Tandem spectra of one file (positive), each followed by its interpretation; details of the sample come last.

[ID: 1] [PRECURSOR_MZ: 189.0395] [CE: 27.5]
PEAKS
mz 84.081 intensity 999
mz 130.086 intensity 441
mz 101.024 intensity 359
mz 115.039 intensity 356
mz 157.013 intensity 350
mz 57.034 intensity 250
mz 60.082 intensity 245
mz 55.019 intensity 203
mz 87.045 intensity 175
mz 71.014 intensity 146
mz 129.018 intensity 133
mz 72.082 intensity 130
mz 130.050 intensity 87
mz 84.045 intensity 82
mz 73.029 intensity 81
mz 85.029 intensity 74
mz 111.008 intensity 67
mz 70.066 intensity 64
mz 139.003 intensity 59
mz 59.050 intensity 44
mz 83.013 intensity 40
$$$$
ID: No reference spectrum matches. Formula: undetermined. Losses from the precursor: CH4O to 157.013, C2H4O2 to 129.018, C2H2O3 to 115.039. Low-mass fragments fit 129.018 C5H5O4+, 115.039 C5H7O3+, 111.008 C5H3O3+, 101.024 C4H5O3+, 87.045 C4H7O2+, 85.029 C4H5O2+, 84.045 C4H6NO+, 71.014 C3H3O2+.

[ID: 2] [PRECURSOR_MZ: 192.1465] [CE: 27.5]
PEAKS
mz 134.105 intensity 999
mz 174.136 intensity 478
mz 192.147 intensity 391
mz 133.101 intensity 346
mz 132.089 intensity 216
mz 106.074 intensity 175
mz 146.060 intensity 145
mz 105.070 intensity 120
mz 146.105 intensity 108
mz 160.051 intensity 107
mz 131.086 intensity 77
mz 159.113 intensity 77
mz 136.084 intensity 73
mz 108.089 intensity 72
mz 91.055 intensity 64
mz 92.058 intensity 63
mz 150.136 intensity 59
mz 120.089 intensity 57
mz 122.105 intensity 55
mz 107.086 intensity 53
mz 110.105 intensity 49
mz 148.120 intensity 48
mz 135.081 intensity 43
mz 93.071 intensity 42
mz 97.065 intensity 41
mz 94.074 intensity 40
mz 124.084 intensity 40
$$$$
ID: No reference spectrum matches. Formula: undetermined. Losses from the precursor: H2O to 174.136, C2H6O to 146.105.

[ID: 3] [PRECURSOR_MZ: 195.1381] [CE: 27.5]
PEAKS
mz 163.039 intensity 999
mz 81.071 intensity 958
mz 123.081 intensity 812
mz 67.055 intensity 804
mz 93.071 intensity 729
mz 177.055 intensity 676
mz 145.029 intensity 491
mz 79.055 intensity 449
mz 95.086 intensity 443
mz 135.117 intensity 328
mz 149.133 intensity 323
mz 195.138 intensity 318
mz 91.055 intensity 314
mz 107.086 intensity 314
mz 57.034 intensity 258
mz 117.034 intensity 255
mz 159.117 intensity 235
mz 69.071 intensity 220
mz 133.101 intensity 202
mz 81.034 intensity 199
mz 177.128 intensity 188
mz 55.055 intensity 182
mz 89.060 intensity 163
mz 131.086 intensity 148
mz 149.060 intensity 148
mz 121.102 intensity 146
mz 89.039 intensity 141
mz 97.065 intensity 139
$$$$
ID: Ion formula C12H19O2+; adduct and structure open. Estimated probability 1.00.
Fragment ions: 55.055: C4H7+; 57.034: C3H5O+; 67.055: C5H7+; 69.071: C5H9+; 79.055: C6H7+; 81.034: C5H5O+; 81.071: C6H9+; 89.039: C7H5+; 91.055: C7H7+; 93.071: C7H9+; 95.086: C7H11+; 97.065: C6H9O+ (C6H10O lost); 107.086: C8H11+ (C4H8O2 lost); 121.102: C9H13+ (C3H6O2 lost); 123.081: C8H11O+ (C4H8O lost); 131.086: C10H11+ (C2H8O2 lost); 133.101: C10H13+ (C2H6O2 lost); 135.117: C10H15+ (C2H4O2 lost); 149.133: C11H17+ (CH2O2 lost); 159.117: C12H15+ (2 H2O lost); 177.128: C12H17O+ (H2O lost); 195.138: C12H19O2+ precursor

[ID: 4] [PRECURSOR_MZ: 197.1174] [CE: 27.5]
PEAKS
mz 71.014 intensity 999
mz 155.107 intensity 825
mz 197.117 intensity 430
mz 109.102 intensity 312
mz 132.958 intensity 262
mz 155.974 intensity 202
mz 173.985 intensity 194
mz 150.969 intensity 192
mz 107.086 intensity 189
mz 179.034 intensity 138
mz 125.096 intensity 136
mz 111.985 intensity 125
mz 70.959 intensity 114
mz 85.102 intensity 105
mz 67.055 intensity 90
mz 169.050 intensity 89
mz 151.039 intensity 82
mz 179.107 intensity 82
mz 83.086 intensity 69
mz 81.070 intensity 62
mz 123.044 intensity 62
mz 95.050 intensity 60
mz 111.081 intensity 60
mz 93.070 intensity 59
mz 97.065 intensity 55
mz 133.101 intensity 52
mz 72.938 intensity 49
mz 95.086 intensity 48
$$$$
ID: C11H17O3+; most likely C11H16O3 as [M+H]+. No structure assigned. Estimated probability 0.77.
Fragment ions: 67.055: C5H7+; 71.014: C3H3O2+; 81.070: C6H9+; 83.086: C6H11+; 85.102: C6H13+; 93.070: C7H9+; 95.050: C6H7O+; 95.086: C7H11+; 97.065: C6H9O+; 107.086: C8H11+ (C3H6O3 lost); 109.102: C8H13+ (C3H4O3 lost); 111.081: C7H11O+ (C4H6O2 lost); 123.044: C7H7O2+ (C4H10O lost); 125.096: C8H13O+ (C3H4O2 lost); 133.101: C10H13+ (CH2O2 + H2O lost); 155.107: C9H15O2+ (C2H2O lost); 179.107: C11H15O2+ (H2O lost); 197.117: C11H17O3+ precursor

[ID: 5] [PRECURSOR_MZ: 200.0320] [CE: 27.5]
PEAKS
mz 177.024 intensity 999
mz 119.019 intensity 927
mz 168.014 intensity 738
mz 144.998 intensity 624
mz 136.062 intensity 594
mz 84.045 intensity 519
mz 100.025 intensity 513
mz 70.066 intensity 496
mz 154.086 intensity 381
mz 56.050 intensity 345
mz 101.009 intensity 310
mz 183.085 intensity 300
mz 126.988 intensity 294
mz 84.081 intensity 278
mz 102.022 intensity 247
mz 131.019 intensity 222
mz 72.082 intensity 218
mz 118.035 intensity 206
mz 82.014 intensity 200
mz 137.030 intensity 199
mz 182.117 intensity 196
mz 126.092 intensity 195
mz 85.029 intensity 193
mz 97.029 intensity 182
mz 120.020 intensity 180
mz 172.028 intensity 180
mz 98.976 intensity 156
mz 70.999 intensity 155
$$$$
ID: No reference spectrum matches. Formula: undetermined. Low-mass fragments fit 136.062 C5H6N5+, 97.029 C5H5O2+, 85.029 C4H5O2+. Often a marker: 136.062 (protonated adenine); isomers are possible.

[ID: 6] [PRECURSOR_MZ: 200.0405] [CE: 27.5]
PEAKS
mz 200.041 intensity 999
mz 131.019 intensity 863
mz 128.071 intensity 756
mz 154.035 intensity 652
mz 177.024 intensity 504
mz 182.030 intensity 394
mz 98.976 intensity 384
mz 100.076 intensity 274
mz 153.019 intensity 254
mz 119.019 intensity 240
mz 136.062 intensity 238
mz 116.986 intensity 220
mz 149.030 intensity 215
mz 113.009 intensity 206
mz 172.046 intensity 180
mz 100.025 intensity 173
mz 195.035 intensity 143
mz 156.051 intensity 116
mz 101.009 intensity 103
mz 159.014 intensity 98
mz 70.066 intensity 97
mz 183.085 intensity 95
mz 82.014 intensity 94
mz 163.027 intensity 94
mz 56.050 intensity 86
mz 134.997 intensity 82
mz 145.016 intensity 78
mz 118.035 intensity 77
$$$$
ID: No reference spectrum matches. Formula: undetermined. Losses from the precursor: H2O to 182.030, CO to 172.046, CO2 to 156.051, CH2O2 to 154.035.

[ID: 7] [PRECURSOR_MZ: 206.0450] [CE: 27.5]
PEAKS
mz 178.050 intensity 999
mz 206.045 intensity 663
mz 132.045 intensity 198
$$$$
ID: [M+H]+ of C10H7NO4, probably xanthurenic acid, O=C(O)c1cc(O)c2cccc(O)c2n1. Estimated probability 0.72.
Fragment ions: 132.045: C8H6NO+ (C2H2O3 lost); 178.050: C9H8NO3+ (CO lost); 206.045: C10H8NO4+ precursor
Candidates for C10H7NO4 [M+H]+, with the chance of each: xanthurenic acid, O=C(O)c1cc(O)c2cccc(O)c2n1 0.72; 6-hydroxykynurenic acid, O=C(O)c1cc(=O)c2cc(O)ccc2[nH]1 0.04; not listed 0.24

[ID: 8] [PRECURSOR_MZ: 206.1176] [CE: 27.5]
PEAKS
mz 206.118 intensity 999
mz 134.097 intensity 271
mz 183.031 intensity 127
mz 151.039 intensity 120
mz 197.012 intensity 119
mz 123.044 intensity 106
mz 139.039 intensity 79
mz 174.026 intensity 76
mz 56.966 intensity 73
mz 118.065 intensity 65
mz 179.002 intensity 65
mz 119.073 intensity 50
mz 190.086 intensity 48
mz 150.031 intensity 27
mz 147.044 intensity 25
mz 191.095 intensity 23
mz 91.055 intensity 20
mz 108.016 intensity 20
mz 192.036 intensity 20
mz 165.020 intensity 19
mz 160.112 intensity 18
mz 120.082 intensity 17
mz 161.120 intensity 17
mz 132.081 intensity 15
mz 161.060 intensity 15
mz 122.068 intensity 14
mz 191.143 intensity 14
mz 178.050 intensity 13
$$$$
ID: C12H16NO2+; most likely C12H15NO2 as [M+H]+. No structure assigned.

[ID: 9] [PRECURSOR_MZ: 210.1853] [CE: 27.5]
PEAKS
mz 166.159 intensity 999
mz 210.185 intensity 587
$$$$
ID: C13H24NO+; most likely C13H23NO as [M+H]+. No structure assigned. Estimated probability 0.70.
Fragment ions: 166.159: C11H20N+ (C2H4O lost); 210.185: C13H24NO+ precursor

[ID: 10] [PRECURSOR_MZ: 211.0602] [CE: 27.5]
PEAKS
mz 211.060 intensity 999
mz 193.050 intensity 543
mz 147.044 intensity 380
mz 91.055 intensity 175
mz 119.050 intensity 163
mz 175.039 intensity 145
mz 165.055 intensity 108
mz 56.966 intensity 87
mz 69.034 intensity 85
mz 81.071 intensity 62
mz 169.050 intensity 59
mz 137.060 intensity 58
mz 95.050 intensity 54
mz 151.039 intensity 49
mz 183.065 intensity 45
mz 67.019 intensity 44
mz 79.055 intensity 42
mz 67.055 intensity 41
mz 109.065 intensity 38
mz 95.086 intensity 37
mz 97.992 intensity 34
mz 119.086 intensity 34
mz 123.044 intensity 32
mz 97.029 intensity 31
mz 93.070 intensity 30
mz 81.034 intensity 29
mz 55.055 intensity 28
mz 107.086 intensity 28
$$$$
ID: [M+H]+ of C10H10O5, probably 2,4-diacetylphloroglucinol, CC(=O)c1c(O)cc(O)c(C(C)=O)c1O. Estimated probability 0.78.
Fragment ions: 55.055: C4H7+; 67.019: C4H3O+; 67.055: C5H7+; 69.034: C4H5O+; 79.055: C6H7+; 81.034: C5H5O+; 81.071: C6H9+; 91.055: C7H7+; 93.070: C7H9+; 95.050: C6H7O+; 95.086: C7H11+; 97.029: C5H5O2+; 109.065: C7H9O+; 119.050: C8H7O+ (C2H4O4 lost); 123.044: C7H7O2+ (C3H4O3 lost); 137.060: C8H9O2+ (C2H2O3 lost); 147.044: C9H7O2+ (CH2O2 + H2O lost); 151.039: C8H7O3+ (C2H4O2 lost); 165.055: C9H9O3+ (CH2O2 lost); 169.050: C8H9O4+ (C2H2O lost); 175.039: C10H7O3+ (2 H2O lost); 183.065: C9H11O4+ (CO lost); 193.050: C10H9O4+ (H2O lost); 211.060: C10H11O5+ precursor
Candidates for C10H10O5 [M+H]+, with the chance of each: 2,4-diacetylphloroglucinol, CC(=O)c1c(O)cc(O)c(C(C)=O)c1O 0.78; not listed 0.22

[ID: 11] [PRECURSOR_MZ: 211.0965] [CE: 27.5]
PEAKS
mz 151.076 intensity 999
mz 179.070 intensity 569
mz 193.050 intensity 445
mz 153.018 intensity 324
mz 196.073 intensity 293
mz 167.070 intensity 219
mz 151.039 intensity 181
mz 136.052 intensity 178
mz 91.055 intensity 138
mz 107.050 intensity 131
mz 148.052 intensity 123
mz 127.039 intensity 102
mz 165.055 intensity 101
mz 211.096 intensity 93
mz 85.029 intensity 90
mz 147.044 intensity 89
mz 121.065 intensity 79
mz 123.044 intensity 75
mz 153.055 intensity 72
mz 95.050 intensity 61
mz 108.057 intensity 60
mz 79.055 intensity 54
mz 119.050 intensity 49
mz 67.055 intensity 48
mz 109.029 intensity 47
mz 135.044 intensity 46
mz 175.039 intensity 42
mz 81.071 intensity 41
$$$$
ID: C11H15O4+; most likely C11H14O4 as [M+H]+. No structure assigned. Estimated probability 0.84.
Fragment ions: 67.055: C5H7+; 79.055: C6H7+; 81.071: C6H9+; 85.029: C4H5O2+; 91.055: C7H7+; 95.050: C6H7O+; 107.050: C7H7O+; 109.029: C6H5O2+; 119.050: C8H7O+ (C3H8O3 lost); 121.065: C8H9O+ (C3H6O3 lost); 123.044: C7H7O2+ (C4H8O2 lost); 127.039: C6H7O3+ (C5H8O lost); 135.044: C8H7O2+ (C3H8O2 lost); 136.052: C8H8O2+•; 147.044: C9H7O2+ (C2H8O2 lost); 148.052: C9H8O2+•; 151.039: C8H7O3+ (C3H8O lost); 151.076: C9H11O2+ (C2H4O2 lost); 153.018: C7H5O4+ (C4H10 lost); 153.055: C8H9O3+ (C3H6O lost); 165.055: C9H9O3+ (C2H6O lost); 167.070: C9H11O3+ (C2H4O lost); 179.070: C10H11O3+ (CH4O lost); 196.073: C10H12O4+•; 211.096: C11H15O4+ precursor

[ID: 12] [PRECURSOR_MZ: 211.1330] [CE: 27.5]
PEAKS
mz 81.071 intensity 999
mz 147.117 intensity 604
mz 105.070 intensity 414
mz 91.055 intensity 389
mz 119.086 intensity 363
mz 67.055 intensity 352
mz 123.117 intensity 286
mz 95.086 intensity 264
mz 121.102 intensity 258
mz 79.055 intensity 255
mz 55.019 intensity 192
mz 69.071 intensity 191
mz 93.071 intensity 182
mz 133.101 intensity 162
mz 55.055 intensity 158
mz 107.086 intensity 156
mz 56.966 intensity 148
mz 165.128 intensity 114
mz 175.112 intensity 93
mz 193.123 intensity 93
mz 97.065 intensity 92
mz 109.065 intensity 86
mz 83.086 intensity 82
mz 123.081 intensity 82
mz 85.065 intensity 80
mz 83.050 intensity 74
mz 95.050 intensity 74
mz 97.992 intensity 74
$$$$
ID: Tentatively the lipid FA 12:2;O2 (C12H20O4, [M+H-H2O]+). Estimated probability 0.58.
Fragment ions: 55.019: C3H3O+; 55.055: C4H7+; 67.055: C5H7+; 69.071: C5H9+; 79.055: C6H7+; 81.071: C6H9+; 83.050: C5H7O+; 83.086: C6H11+; 85.065: C5H9O+; 91.055: C7H7+; 93.071: C7H9+; 95.050: C6H7O+; 95.086: C7H11+; 97.065: C6H9O+; 105.070: C8H9+; 107.086: C8H11+; 109.065: C7H9O+; 119.086: C9H11+ (C3H8O3 lost); 121.102: C9H13+ (C3H6O3 lost); 123.081: C8H11O+ (C4H8O2 lost); 123.117: C9H15+ (C3H4O3 lost); 133.101: C10H13+ (C2H6O3 lost); 147.117: C11H15+ (CH2O2 + H2O lost); 165.128: C11H17O+ (CH2O2 lost); 175.112: C12H15O+ (2 H2O lost); 193.123: C12H17O2+ (H2O lost)

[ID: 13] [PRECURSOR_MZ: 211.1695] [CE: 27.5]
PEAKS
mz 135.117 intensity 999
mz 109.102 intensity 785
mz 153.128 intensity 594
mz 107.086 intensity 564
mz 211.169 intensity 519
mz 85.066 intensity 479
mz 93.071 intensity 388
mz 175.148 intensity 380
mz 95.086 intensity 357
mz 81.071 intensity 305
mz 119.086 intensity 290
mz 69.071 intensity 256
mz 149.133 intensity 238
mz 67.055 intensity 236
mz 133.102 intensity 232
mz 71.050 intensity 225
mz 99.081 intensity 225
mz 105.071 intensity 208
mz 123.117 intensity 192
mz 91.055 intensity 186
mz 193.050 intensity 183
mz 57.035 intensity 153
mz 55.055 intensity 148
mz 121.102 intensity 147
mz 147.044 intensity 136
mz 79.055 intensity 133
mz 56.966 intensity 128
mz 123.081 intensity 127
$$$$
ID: C13H23O2+; most likely C13H22O2 as [M+H]+. No structure assigned. Estimated probability 0.79.
Fragment ions: 55.055: C4H7+; 57.035: C3H5O+; 67.055: C5H7+; 69.071: C5H9+; 71.050: C4H7O+; 79.055: C6H7+; 81.071: C6H9+; 85.066: C5H9O+; 91.055: C7H7+; 93.071: C7H9+; 95.086: C7H11+; 99.081: C6H11O+; 105.071: C8H9+; 107.086: C8H11+; 109.102: C8H13+; 121.102: C9H13+ (C4H10O2 lost); 123.081: C8H11O+ (C5H12O lost); 123.117: C9H15+ (C4H8O2 lost); 133.102: C10H13+ (C3H10O2 lost); 135.117: C10H15+ (C3H8O2 lost); 149.133: C11H17+ (C2H6O2 lost); 153.128: C10H17O+ (C3H6O lost); 175.148: C13H19+ (2 H2O lost); 211.169: C13H23O2+ precursor

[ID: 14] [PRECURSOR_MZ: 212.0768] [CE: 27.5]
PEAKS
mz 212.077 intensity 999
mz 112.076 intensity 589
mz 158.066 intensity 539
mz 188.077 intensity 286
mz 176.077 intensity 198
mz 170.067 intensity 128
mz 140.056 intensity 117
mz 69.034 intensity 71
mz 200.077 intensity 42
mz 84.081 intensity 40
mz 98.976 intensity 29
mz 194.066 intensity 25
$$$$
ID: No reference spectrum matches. Formula: undetermined. Losses from the precursor: C2H2O to 170.067. Low-mass fragments fit 69.034 C4H5O+.

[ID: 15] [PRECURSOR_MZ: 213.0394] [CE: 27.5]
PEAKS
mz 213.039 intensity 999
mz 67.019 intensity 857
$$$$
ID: Tentative composition C9H9O6+. Estimated probability 0.79.
Fragment ions: 67.019: C4H3O+; 213.039: C9H9O6+ precursor
Candidates for C9H8O6 [M+H]+, with the chance of each: dimethyl 4-oxo-4H-pyran-2,6-dicarboxylate, COC(=O)c1cc(=O)cc(C(=O)OC)o1 0.13; CC(=O)OC(=O)C1C2C(=O)OC(C=O)C12 0.08; COC(=O)C=C(O)C=C1C=C(O)C(=O)O1 0.07; not listed 0.72

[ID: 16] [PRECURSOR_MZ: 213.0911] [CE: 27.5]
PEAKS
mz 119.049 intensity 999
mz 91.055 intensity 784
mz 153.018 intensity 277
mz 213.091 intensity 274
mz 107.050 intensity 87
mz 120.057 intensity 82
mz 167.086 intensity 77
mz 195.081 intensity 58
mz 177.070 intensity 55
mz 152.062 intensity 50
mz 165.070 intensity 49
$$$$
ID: Tentatively stilbene-4,4'-diol, Oc1ccc(C=Cc2ccc(O)cc2)cc1 (C14H12O2, [M+H]+). Class: Stilbenes. Estimated probability 0.56.
Fragment ions: 91.055: C7H7+; 107.050: C7H7O+; 119.049: C8H7O+ (C6H6O lost); 165.070: C13H9+ (CH4O2 lost); 167.086: C13H11+ (CH2O2 lost); 177.070: C14H9+ (2 H2O lost); 195.081: C14H11O+ (H2O lost); 213.091: C14H13O2+ precursor
Candidates for C14H12O2 [M+H]+, with the chance of each: stilbene-4,4'-diol, Oc1ccc(C=Cc2ccc(O)cc2)cc1 0.56; 3-[(E)-2-(4-hydroxyphenyl)ethenyl]phenol, Oc1ccc(C=Cc2cccc(O)c2)cc1 0.05; not listed 0.39

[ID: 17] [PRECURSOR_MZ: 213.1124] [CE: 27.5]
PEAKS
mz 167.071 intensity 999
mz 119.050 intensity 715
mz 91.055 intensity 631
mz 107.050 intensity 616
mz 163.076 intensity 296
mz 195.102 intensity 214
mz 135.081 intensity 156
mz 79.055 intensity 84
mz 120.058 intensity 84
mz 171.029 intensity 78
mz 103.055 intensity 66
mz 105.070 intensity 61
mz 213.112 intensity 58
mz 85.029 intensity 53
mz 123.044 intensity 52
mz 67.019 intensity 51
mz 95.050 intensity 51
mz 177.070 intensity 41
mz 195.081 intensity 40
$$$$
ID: Tentative composition C11H17O4+. The call may need more than this one scan. Estimated probability 0.72.
Fragment ions: 67.019: C4H3O+; 79.055: C6H7+; 85.029: C4H5O2+; 91.055: C7H7+; 95.050: C6H7O+; 103.055: C8H7+; 105.070: C8H9+; 107.050: C7H7O+; 119.050: C8H7O+ (C3H10O3 lost); 123.044: C7H7O2+ (C4H10O2 lost); 135.081: C9H11O+ (C2H6O3 lost); 163.076: C10H11O2+ (CH6O2 lost); 167.071: C9H11O3+ (C2H6O lost); 195.102: C11H15O3+ (H2O lost); 213.112: C11H17O4+ precursor

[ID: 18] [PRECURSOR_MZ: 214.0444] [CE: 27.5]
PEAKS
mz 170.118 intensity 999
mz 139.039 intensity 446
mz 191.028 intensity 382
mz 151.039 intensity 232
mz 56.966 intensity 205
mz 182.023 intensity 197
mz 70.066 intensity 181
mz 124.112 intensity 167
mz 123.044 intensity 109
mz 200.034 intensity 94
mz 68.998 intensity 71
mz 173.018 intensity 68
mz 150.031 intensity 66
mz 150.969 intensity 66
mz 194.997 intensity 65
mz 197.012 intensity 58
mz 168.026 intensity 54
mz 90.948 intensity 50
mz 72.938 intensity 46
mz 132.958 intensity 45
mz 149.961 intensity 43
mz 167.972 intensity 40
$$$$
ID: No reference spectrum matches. Formula: undetermined.

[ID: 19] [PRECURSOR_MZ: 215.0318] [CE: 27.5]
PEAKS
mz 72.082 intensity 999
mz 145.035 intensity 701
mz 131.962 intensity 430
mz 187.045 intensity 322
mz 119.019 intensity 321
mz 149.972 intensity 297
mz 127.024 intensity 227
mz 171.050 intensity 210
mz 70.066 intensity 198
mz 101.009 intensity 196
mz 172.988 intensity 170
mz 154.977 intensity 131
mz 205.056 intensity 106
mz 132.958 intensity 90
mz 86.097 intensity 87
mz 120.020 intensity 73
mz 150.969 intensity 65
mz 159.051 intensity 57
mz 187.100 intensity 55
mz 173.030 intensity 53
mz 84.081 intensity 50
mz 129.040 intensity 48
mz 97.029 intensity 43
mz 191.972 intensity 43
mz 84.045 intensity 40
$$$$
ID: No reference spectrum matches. Formula: undetermined. Low-mass fragments fit 70.066 C4H8N+. Often a marker: 70.066 (proline immonium); isomers are possible.

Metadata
Species named by the depositors: Pleuropterus multiflorus
MS platform: Q Exactive
Dataset: Reference metabolome of Pleuropterus multiflorus, several tissues, redundant spectra removed
